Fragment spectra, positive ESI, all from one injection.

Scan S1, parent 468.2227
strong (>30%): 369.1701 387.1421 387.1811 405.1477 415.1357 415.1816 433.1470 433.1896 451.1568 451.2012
Ion C23H34NO9+, likely [M+NH4]+ of C23H30O9; structure open. RT 5.5 min.

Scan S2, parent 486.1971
strong (>30%): 341.1386 [C20H21O5+] 359.1491 [C20H23O6+] 369.1706 387.1419 391.1387 [C20H23O8+ (C2H9NO3 lost)] 405.1554 [C21H25O8+ (CH7NO3 lost)] 415.1310 423.1665 [C21H27O9+ (CH5NO2 lost)] 433.1434 451.1581
Ion C22H32NO11+, likely [M+NH4]+ of C22H28O11; structure open. A better scan would help confirm this. RT 4.8 min.

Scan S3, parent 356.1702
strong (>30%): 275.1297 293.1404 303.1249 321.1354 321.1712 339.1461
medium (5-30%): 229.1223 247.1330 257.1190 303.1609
Ion C17H26NO7+, likely [M+NH4]+ of C17H22O7; structure open. RT 5.2 min.

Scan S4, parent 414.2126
strong (>30%): 287.1282 [C17H19O4+] 315.1230 [C18H19O5+ (C2H13NO3 lost)] 333.1335 [C18H21O6+ (C2H11NO2 lost)] 351.1440 [C18H23O7+ (C2H9NO lost)] 361.1281 361.1658 [C20H25O6+ (2 H2O + NH3 lost)] 379.1385 379.1769 [C20H27O7+ (H2O + NH3 lost)] 397.1494
medium (5-30%): 315.1593 [C19H23O4+ (CH9NO4 lost)]
Ion C20H32NO8+, likely [M+NH4]+ of C20H28O8; structure open. RT 5.0 min.

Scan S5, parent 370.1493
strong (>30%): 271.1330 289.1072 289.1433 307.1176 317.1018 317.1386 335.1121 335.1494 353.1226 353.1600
Ion C17H24NO8+, likely [M+NH4]+ of C17H20O8; structure open. RT 4.5 min.

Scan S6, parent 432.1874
strong (>30%): 273.1125 [C16H17O4+] 305.1383 [C17H21O5+] 315.1229 [C18H19O5+] 333.1335 [C18H21O6+ (CH9NO4 lost)] 351.1067 351.1439 [C18H23O7+ (CH7NO3 lost)] 361.1275 369.1547 [C18H25O8+ (CH5NO2 lost)] 379.1389 [C19H23O8+ (2 H2O + NH3 lost)] 397.1522
Ion C19H30NO10+, likely [M+NH4]+ of C19H26O10; structure open. A better scan would help confirm this. RT 4.5 min.

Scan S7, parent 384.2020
strong (>30%): 275.1279 [C16H19O4+] 303.1230 [C17H19O5+ (C2H11NO2 lost)] 321.1333 [C17H21O6+ (C2H9NO lost)] 331.1174 331.1544 [C19H23O5+ (2 H2O + NH3 lost)] 349.1279 349.1654 [C19H25O6+ (H2O + NH3 lost)] 367.1387
medium (5-30%): 257.1175 [C16H17O3+] 303.1589
Ion C19H30NO7+, likely [M+NH4]+ of C19H26O7; structure open. RT 4.9 min.

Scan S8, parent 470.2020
strong (>30%): 315.1061 343.1541 [C20H23O5+] 371.1486 389.1596 [C21H25O7+ (CH7NO3 lost)] 399.1385 407.1733 417.1515 435.1646 453.1790
medium (5-30%): 325.1437 [C20H21O4+]
Ion C22H32NO10+, likely [M+NH4]+ of C22H28O10; structure open. RT 5.2 min.

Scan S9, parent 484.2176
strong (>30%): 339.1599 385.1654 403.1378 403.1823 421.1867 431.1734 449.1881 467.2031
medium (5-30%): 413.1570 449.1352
Ion C23H34NO10+, likely [M+NH4]+ of C23H30O10; structure open. RT 5.3 min.

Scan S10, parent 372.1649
strong (>30%): 273.1122 [C16H17O4+ (CH9NO4 lost)] 291.1228 [C16H19O5+ (CH7NO3 lost)] 309.1331 319.1175 [C17H19O6+ (2 H2O + NH3 lost)] 337.1281 355.1385
medium (5-30%): 245.1174 [C15H17O3+] 263.1278 [C15H19O4+] 319.1542 337.1648
Ion C17H26NO8+, likely [M+NH4]+ of C17H22O8; structure open. RT 4.9 min.

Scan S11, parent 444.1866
strong (>30%): 317.1385 [C18H21O5+] 345.1333 [C19H21O6+ (CH9NO4 lost)] 363.1440 [C19H23O7+ (CH7NO3 lost)] 373.1277 381.1546 [C19H25O8+ (CH5NO2 lost)] 391.1374 409.1504 [C20H25O9+ (H2O + NH3 lost)]
medium (5-30%): 299.1279 [C18H19O4+] 303.1229 [C17H19O5+] 427.1631
Ion C20H30NO10+, likely [M+NH4]+ of C20H26O10; structure open. RT 4.6 min.

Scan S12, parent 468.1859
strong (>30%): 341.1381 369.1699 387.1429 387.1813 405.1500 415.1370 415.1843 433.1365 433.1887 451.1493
Ion formula probably C22H30NO10+. RT 5.3 min.

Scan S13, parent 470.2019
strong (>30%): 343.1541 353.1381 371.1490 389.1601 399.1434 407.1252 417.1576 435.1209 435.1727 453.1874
Ion C22H32NO10+, likely [M+NH4]+ of C22H28O10; structure open. RT 4.6 min.

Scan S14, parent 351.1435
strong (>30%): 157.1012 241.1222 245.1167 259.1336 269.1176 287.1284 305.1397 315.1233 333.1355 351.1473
Neutral losses: 2 H2O to 315.1233, CH2O2 to 305.1397, CH2O2 + H2O to 287.1284. RT 4.6 min.

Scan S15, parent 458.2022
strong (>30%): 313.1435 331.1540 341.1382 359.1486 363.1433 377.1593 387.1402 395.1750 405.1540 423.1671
Ion C21H32NO10+, likely [M+NH4]+ of C21H28O10; structure open. RT 5.2 min.

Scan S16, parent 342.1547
strong (>30%): 261.1125 [C15H17O4+ (CH7NO3 lost)] 279.1227 [C15H19O5+ (CH5NO2 lost)] 289.1076 [C16H17O5+ (2 H2O + NH3 lost)] 307.1180 [C16H19O6+ (H2O + NH3 lost)] 325.1280
medium (5-30%): 215.1069 [C14H15O2+] 233.1174 [C14H17O3+] 243.1018 [C15H15O3+ (CH9NO4 lost)] 289.1437 307.1541
Ion C16H24NO7+, likely [M+NH4]+ of C16H20O7; structure open. RT 4.6 min.

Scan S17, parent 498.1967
strong (>30%): 371.1495 [C21H23O6+] 399.1410 417.1566 [C22H25O8+ (CH7NO3 lost)] 427.1304 435.1714 445.1465 463.1596 481.1735 [C23H29O11+ (NH3 lost)]
medium (5-30%): 311.1272 399.1831
The ion is C23H32NO11+. RT 4.5 min.

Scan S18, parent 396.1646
strong (>30%): 287.1280 [C17H19O4+] 315.1227 [C18H19O5+ (CH7NO3 lost)] 315.1594 333.1336 [C18H21O6+ (CH5NO2 lost)] 343.1174 343.1547 361.1281 [C19H21O7+ (H2O + NH3 lost)] 361.1662 379.1385 379.1772
Ion C19H26NO8+, likely [M+NH4]+ of C19H22O8; structure open. RT 4.8 min.

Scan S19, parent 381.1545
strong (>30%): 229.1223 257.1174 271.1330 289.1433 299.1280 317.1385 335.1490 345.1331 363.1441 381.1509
Neutral losses: H2O to 363.1441, CH2O2 to 335.1490, CH2O2 + H2O to 317.1385. RT 5.2 min.

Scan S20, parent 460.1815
strong (>30%): 117.0548 [C5H9O3+] 315.1232 [C18H19O5+] 333.1337 [C18H21O6+] 361.1285 [C19H21O7+ (CH9NO4 lost)] 379.1381 389.1172 397.1495 [C19H25O9+ (CH5NO2 lost)] 407.1282 407.1736 425.1410
Ion C20H30NO11+, likely [M+NH4]+ of C20H26O11; structure open. RT 4.5 min.

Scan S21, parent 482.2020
strong (>30%): 355.1540 [C21H23O5+] 373.1658 [C21H25O6+] 383.1448 383.1903 401.1554 419.1704 [C22H27O8+ (CH5NO2 lost)] 429.1445 429.1956 447.1599 465.1725
The ion is C23H32NO10+. RT 5.5 min.

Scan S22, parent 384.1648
strong (>30%): 285.1488 303.1230 [C17H19O5+ (CH7NO3 lost)] 303.1593 321.1335 [C17H21O6+ (CH5NO2 lost)] 331.1174 331.1544 349.1280 349.1654 367.1387 [C18H23O8+ (NH3 lost)] 367.1761
Ion C18H26NO8+, likely [M+NH4]+ of C18H22O8; structure open. RT 5.2 min.

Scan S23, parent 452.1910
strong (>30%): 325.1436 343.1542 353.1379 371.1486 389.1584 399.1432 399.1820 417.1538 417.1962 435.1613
Ion C22H30NO9+, likely [M+NH4]+ of C22H26O9; structure open. RT 5.5 min.

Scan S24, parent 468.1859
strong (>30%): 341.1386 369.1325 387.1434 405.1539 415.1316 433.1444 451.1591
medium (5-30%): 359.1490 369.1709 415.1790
The ion is C22H30NO10+. A better scan would help confirm this. RT 4.7 min.

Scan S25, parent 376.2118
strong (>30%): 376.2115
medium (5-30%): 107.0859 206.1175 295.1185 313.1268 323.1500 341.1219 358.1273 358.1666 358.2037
The ion is C21H30NO5+. A better scan would help confirm this. RT 5.0 min.

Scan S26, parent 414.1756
strong (>30%): 287.1279 [C17H19O4+] 315.1227 [C18H19O5+ (CH9NO4 lost)] 333.1333 [C18H21O6+ (CH7NO3 lost)] 351.1436 361.1280 379.1385 397.1481
medium (5-30%): 305.1384 [C17H21O5+] 343.1174 361.1657
Ion C19H28NO9+, likely [M+NH4]+ of C19H24O9; structure open. RT 4.6 min.

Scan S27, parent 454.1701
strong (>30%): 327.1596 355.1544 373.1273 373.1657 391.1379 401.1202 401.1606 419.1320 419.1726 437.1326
Ion formula probably C21H28NO10+. A better scan would help confirm this. RT 4.8 min.

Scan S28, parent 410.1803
strong (>30%): 329.1385 [C19H21O5+ (CH7NO3 lost)] 347.1490 [C19H23O6+ (CH5NO2 lost)] 357.1331 375.1425 393.1547 [C20H25O8+ (NH3 lost)]
medium (5-30%): 283.1331 [C18H19O3+] 301.1437 [C18H21O4+] 311.1280 [C19H19O4+ (CH9NO4 lost)] 375.1822 410.1808 [C20H28NO8+ (precursor)]
Ion C20H28NO8+, likely [M+NH4]+ of C20H24O8; structure open. RT 5.3 min.

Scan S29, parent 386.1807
strong (>30%): 259.1345 [C16H19O3+] 287.1295 [C17H19O4+ (CH9NO4 lost)] 305.1403 [C17H21O5+ (CH7NO3 lost)] 323.1510 [C17H23O6+ (CH5NO2 lost)] 333.1350 [C18H21O6+ (2 H2O + NH3 lost)] 351.1435 369.1544 [C18H25O8+ (NH3 lost)]
medium (5-30%): 245.1172 [C15H17O3+] 277.1452 [C16H21O4+] 291.1245 [C16H19O5+ (C2H9NO3 lost)]
Ion C18H28NO8+, likely [M+NH4]+ of C18H24O8; structure open. RT 5.2 min.

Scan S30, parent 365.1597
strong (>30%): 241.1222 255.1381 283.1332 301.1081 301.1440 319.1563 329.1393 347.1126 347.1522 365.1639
Neutral losses: 2 H2O to 329.1393, CH2O2 to 319.1563, CH2O2 + H2O to 301.1440. RT 4.7 min.

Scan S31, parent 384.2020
strong (>30%): 285.1485 [C18H21O3+ (CH9NO4 lost)] 303.1228 [C17H19O5+ (C2H11NO2 lost)] 303.1590 [C18H23O4+ (CH7NO3 lost)] 321.1331 331.1171 331.1541 [C19H23O5+ (2 H2O + NH3 lost)] 349.1276 349.1652 [C19H25O6+ (H2O + NH3 lost)] 367.1383 367.1759 [C19H27O7+ (NH3 lost)]
Ion C19H30NO7+, likely [M+NH4]+ of C19H26O7; structure open. RT 5.4 min.

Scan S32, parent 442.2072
strong (>30%): 333.1338 [C18H21O6+] 343.1176 [C19H19O6+ (C2H13NO3 lost)] 343.1549 [C20H23O5+ (CH9NO4 lost)] 361.1282 [C19H21O7+ (C2H11NO2 lost)] 379.1386 [C19H23O8+ (C2H9NO lost)] 389.1221 389.1609 [C21H25O7+ (2 H2O + NH3 lost)] 407.1337 407.1734 425.1380
Ion C21H32NO9+, likely [M+NH4]+ of C21H28O9; structure open. RT 4.5 min.

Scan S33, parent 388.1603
strong (>30%): 279.1229 [C15H19O5+] 289.1435 307.1179 [C16H19O6+ (CH7NO3 lost)] 307.1540 325.1284 [C16H21O7+ (CH5NO2 lost)] 335.1122 335.1493 353.1227 353.1602 371.1291
Ion C17H26NO9+, likely [M+NH4]+ of C17H22O9; structure open. RT 4.7 min.

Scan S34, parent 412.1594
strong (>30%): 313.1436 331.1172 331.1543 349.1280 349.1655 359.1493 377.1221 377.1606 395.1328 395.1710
Ion C19H26NO9+, likely [M+NH4]+ of C19H22O9; structure open. RT 4.8 min.

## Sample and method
Source given for the study: environmental samples
Mass spectrometer: Q Exactive
Preparation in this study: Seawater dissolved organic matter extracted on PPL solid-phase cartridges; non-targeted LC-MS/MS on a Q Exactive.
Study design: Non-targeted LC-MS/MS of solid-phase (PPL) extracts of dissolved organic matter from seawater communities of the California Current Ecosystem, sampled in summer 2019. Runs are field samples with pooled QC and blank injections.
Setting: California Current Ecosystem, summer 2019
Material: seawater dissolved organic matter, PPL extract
Extract: PPL solid-phase extraction
Study: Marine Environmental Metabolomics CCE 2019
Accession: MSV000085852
